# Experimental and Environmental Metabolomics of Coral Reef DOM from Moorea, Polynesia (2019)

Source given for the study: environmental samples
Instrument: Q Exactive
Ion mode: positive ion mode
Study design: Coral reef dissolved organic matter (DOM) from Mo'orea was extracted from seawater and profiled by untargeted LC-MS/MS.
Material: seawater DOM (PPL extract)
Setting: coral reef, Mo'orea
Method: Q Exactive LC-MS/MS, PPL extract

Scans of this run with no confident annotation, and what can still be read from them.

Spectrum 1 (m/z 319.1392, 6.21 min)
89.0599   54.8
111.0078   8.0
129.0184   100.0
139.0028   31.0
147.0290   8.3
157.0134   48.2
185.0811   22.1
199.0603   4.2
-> Ion C14H23O8+, likely [M+H]+ of C14H22O8; structure open. Likely class: Carboxylic acids and derivatives.

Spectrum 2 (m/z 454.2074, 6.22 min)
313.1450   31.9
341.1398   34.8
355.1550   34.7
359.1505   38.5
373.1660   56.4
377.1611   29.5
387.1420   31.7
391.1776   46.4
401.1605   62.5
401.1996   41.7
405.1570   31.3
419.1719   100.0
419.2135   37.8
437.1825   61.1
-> Ion C22H32NO9+, likely [M+NH4]+ of C22H28O9; structure open.

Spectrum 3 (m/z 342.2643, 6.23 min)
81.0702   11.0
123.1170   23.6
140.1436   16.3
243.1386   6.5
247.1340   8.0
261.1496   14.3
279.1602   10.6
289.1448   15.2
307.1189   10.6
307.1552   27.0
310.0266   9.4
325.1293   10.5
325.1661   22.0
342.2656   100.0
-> Best ion formula, uncertain: C19H36NO4+.

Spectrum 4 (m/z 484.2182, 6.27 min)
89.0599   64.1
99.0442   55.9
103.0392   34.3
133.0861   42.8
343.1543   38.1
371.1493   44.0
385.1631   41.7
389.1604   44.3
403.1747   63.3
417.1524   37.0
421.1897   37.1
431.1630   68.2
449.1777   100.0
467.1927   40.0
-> The ion is C23H34NO10+.

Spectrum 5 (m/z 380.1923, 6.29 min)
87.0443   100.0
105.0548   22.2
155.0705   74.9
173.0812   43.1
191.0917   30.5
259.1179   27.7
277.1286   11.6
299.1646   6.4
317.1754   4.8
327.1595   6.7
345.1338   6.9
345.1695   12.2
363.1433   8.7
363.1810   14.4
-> [M+NH4]+ of C16H26O9, probably CC(O)CC(=O)OC(C)CC(=O)OC(C)CC(=O)OC(C)CC(=O)O. Likely class: Carboxylic acids and derivatives.
Possible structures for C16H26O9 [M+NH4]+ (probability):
CC(O)CC(=O)OC(C)CC(=O)OC(C)CC(=O)OC(C)CC(=O)O: 70%
not listed: 30%

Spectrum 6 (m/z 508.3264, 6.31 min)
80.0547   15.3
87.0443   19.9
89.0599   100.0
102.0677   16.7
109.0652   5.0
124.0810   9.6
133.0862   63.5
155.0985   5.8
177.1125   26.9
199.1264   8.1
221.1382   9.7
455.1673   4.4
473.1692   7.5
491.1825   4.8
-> Best ion formula, uncertain: C28H46NO7+. A better scan would help confirm this.

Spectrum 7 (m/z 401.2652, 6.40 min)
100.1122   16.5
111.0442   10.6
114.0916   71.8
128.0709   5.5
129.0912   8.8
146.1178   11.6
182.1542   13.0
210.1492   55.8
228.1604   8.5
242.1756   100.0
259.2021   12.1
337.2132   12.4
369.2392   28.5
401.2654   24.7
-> Tentatively COC(=O)CCCCCNC(=O)CCCCC(=O)NCCCCCC(=O)OC or a related isomer (C20H36N2O6, [M+H]+). Likely class: Fatty Acyls.

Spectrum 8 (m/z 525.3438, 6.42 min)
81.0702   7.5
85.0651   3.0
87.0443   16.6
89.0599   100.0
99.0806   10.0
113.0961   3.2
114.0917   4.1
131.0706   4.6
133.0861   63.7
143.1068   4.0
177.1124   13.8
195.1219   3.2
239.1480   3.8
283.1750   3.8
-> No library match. Tentative formulas, best first: C29H49O8+ (score 0.19, explains 84%). Fragments with one fitting formula: 133.0861 C6H13O3+, 99.0806 C6H11O+, 89.0599 C4H9O2+, 87.0443 C4H7O2+, 81.0702 C6H9+. Possible markers: 133.0861 (polyethylene glycol unit), 89.0599 (polyethylene glycol unit).

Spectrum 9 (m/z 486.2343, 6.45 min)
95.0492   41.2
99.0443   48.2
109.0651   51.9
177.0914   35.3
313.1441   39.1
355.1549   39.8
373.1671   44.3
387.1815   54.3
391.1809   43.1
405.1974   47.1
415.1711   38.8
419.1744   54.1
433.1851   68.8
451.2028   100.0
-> Ion C23H36NO10+, likely [M+NH4]+ of C23H32O10; structure open.

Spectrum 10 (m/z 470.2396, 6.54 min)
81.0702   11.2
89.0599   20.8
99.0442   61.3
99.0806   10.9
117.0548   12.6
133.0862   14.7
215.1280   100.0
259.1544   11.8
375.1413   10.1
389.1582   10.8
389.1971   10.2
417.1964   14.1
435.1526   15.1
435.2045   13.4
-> Ion C23H36NO9+, likely [M+NH4]+ of C23H32O9; structure open. A better scan would help confirm this.

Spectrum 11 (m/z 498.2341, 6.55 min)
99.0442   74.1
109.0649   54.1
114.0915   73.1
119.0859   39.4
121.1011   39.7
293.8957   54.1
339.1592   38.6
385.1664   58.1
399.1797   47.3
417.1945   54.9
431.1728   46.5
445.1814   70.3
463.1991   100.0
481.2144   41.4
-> The ion is C24H36NO10+.

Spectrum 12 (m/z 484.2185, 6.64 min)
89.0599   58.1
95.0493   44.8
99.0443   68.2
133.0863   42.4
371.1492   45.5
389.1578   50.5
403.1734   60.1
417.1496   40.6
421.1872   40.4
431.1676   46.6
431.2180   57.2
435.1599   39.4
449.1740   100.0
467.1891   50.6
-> Ion C23H34NO10+, likely [M+NH4]+ of C23H30O10; structure open.

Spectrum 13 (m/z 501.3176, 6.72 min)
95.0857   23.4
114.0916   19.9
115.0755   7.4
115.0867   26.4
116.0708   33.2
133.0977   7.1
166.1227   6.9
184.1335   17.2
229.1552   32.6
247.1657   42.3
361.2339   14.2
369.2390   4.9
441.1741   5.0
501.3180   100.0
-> Ion C25H45N2O8+, likely [M+H]+ of C25H44N2O8; structure open.

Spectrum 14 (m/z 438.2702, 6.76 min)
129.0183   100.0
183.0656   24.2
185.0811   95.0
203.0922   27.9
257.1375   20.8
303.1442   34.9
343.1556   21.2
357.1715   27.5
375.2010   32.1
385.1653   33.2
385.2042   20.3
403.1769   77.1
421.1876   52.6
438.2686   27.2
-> Ion C20H40NO9+, likely [M+NH4]+ of C20H36O9; structure open. Much of the strong signal is not assigned to this ion.

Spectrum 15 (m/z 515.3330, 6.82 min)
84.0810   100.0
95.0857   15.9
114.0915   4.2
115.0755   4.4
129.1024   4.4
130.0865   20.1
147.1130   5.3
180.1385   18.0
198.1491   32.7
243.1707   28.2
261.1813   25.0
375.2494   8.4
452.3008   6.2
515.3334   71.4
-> Ion C26H47N2O8+, likely [M+H]+ of C26H46N2O8; structure open.

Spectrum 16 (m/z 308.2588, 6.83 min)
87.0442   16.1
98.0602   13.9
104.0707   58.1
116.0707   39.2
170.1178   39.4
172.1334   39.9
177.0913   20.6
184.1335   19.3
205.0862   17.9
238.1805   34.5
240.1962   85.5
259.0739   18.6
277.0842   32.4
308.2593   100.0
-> Best ion formula, uncertain: C19H34NO2+.

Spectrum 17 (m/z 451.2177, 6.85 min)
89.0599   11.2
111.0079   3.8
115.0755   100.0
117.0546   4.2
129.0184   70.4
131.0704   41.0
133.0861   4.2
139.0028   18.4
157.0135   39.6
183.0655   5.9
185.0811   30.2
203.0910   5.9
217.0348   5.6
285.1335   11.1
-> Ion C20H35O11+, likely [M+H]+ of C20H34O11; structure open.

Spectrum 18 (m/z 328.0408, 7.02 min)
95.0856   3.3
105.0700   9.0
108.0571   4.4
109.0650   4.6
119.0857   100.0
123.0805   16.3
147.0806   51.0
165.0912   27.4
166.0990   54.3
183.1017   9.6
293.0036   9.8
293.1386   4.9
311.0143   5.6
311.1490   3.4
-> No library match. Tentative formulas, best first: C14H15ClNO4S+ (score 0.36, explains 84%). Fragments with one fitting formula: 123.0805 C8H11O+, 119.0857 C9H11+, 105.0700 C8H9+.

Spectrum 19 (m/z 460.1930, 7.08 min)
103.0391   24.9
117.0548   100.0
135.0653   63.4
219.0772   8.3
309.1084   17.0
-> Best ion formula, uncertain: C19H30N3O10+.

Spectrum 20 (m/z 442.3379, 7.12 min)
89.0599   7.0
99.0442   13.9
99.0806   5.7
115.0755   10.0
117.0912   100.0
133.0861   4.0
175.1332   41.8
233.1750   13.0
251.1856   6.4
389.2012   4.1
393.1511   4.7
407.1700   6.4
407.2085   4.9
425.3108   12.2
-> [M+NH4]+ of C21H44O8, probably PPG (7), CC(O)COC(C)COC(C)COC(C)COC(C)COC(C)COC(C)CO. Likely class: Organooxygen compounds.
Possible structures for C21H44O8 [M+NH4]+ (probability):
PPG (7), CC(O)COC(C)COC(C)COC(C)COC(C)COC(C)COC(C)CO: 72%
CC(O)COCC(C)OCC(C)OCC(C)OCC(C)OCC(C)OCC(C)O: 4%
not listed: 24%

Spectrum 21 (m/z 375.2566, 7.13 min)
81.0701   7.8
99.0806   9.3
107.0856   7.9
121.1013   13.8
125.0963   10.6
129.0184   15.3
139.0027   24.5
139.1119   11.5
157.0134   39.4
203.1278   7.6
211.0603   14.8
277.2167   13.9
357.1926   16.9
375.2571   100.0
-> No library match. No formula scored well. Fragments with one fitting formula: 157.0134 C6H5O5+, 139.1119 C9H15O+, 129.0184 C5H5O4+, 125.0963 C8H13O+, 121.1013 C9H13+, 107.0856 C8H11+, 99.0806 C6H11O+, 81.0701 C6H9+.

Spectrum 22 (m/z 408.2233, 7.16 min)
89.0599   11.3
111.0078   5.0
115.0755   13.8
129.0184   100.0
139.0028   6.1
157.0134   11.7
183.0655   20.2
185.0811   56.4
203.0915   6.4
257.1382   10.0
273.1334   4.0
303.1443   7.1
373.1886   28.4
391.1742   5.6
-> Tentatively CCCCOC(=O)CC(O)(CC(=O)OCCCC)C(=O)OCC(=O)OCC or a related isomer (C18H30O9, [M+NH4]+).

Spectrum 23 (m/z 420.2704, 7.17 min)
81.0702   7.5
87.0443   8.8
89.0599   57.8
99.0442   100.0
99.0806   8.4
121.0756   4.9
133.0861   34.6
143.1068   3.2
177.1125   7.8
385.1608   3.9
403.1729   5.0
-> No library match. No formula scored well. Fragments with one fitting formula: 133.0861 C6H13O3+, 99.0806 C6H11O+, 99.0442 C5H7O2+, 89.0599 C4H9O2+, 87.0443 C4H7O2+, 81.0702 C6H9+. Possible markers: 133.0861 (polyethylene glycol unit), 89.0599 (polyethylene glycol unit).

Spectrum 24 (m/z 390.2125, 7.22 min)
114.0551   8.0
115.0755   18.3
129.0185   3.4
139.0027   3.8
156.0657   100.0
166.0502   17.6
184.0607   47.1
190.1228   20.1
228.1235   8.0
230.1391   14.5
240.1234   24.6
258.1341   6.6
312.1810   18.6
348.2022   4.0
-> Ion C18H32NO8+, likely [M+H]+ of C18H31NO8; structure open. Likely class: Carboxylic acids and derivatives.

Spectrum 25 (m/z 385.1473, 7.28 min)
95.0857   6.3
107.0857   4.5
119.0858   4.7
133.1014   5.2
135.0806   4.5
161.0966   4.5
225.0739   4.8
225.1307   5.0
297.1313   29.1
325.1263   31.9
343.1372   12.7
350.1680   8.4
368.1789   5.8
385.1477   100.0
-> Best ion formula, uncertain: C16H26NaO9+.

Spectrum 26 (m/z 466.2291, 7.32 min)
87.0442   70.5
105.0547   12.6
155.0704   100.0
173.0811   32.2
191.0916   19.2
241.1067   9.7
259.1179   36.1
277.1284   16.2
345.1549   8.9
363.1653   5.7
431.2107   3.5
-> [M+NH4]+ of C20H32O11, probably CC(O)CC(=O)OC(C)CC(=O)OC(C)CC(=O)OC(C)CC(=O)OC(C)CC(=O)O.
Possible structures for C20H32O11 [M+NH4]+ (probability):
CC(O)CC(=O)OC(C)CC(=O)OC(C)CC(=O)OC(C)CC(=O)OC(C)CC(=O)O: 73%
not listed: 27%

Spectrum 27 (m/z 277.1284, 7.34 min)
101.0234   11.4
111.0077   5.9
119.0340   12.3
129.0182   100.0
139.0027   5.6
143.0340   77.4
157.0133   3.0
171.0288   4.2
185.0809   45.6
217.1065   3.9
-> [M+H]+ of C12H20O7; best candidate, uncertain: CCCCOC(=O)CC(O)(CC(=O)OC)C(=O)OC. Likely class: Carboxylic acids and derivatives.
Possible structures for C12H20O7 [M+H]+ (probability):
CCCCOC(=O)CC(O)(CC(=O)OC)C(=O)OC: 50%
not listed: 50%

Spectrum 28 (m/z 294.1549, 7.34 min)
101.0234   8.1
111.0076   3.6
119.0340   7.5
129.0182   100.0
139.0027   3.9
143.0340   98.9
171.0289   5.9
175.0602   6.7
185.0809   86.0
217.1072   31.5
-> [M+NH4]+ of C12H20O7; best candidate, uncertain: CCCCOC(=O)CC(O)(CC(=O)OC)C(=O)OC.
Possible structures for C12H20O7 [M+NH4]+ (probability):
CCCCOC(=O)CC(O)(CC(=O)OC)C(=O)OC: 64%
not listed: 36%

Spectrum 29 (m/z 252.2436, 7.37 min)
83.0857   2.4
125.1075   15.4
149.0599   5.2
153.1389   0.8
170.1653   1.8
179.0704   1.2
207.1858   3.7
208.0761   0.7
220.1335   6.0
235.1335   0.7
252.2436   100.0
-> Ion C15H30N3+, likely [M+H]+ of C15H29N3; structure open.
Possible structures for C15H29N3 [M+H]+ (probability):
2,3-dicyclohexyl-1,1-dimethylguanidine, CN(C)C(=NC1CCCCC1)NC1CCCCC1: 46%
not listed: 54%
